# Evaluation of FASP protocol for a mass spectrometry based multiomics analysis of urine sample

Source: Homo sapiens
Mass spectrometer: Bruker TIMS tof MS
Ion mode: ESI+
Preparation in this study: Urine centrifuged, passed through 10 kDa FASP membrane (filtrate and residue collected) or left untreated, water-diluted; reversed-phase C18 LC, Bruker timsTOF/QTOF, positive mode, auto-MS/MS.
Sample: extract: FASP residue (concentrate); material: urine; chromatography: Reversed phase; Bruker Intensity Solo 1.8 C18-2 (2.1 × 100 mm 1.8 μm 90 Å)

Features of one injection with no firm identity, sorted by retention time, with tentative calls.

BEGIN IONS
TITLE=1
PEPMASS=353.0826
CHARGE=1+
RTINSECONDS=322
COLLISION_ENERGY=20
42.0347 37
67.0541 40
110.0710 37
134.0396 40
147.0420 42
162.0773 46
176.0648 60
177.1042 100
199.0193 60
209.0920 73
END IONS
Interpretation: Low-mass fragments fit 110.0710 C5H8N3+, 67.0541 C5H7+.

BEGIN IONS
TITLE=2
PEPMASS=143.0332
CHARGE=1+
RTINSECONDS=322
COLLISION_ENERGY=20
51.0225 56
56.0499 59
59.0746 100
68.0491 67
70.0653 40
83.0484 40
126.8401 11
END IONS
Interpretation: Low-mass fragments fit 51.0225 C4H3+.

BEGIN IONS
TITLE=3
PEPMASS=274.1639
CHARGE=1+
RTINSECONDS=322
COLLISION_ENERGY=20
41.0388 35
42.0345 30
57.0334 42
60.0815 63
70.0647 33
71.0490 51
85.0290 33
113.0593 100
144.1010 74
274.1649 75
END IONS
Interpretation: Best ion formula, uncertain: C13H24NO5+. (p = 0.81)

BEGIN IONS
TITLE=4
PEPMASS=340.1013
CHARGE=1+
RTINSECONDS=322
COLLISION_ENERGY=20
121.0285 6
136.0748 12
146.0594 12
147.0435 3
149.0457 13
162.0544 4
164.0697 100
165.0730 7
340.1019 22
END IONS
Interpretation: Losses from the precursor: C6H8O6 to 164.0697. C15H18NO8+; most likely C15H17NO8 as [M+H]+. No structure assigned. (p = 0.83)

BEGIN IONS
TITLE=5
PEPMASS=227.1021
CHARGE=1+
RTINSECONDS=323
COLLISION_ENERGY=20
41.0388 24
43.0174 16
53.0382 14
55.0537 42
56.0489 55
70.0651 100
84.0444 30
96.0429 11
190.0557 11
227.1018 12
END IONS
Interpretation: Best ion formula, uncertain: C10H15N2O4+. Likely class: Carboxylic acids and derivatives. (p = 0.59)

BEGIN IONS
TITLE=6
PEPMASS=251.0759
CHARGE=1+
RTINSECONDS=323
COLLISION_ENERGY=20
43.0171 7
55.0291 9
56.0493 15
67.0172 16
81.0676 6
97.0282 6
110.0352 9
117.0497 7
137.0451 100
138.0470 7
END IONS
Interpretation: C10H11N4O4+; most likely C10H10N4O4 as [M+H]+. No structure assigned. (p = 0.74).
Chance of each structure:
4% O=c1[nH]cnc2c1ncn2C1OC(CO)=CC1O as [M+H]+
4% O=c1[nH]cnc2c1ncn2C1OC(CO)C2OC21 as [M+H]+
4% Inosine, O=c1nc[nH]c2c1ncn2C1OC(CO)C(O)C1O as [M+H-H2O]+
88% not listed

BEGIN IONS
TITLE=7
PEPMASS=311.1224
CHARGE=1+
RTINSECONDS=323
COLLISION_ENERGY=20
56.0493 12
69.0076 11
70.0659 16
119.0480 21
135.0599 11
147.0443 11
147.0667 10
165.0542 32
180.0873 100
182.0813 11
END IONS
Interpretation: Losses from the precursor: C5H7NO3 to 182.0813. Low-mass fragments fit 69.0076 C2HN2O+, 56.0493 C3H6N+.

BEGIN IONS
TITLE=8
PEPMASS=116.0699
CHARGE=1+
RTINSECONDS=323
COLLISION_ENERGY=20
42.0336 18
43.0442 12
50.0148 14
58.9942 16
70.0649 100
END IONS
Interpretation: Losses from the precursor: CH2O2 to 70.0649. [M+H]+ of C5H9NO2; a weak lead is Proline, O=C(O)C1CCCN1 or something close to it. Likely class: Carboxylic acids and derivatives. (p = 0.57).
Chance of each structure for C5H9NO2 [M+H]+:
28% Proline, O=C(O)C1CCCN1
6% 1-methylazetidine-2-carboxylic acid, CN1CCC1C(=O)O
66% not listed
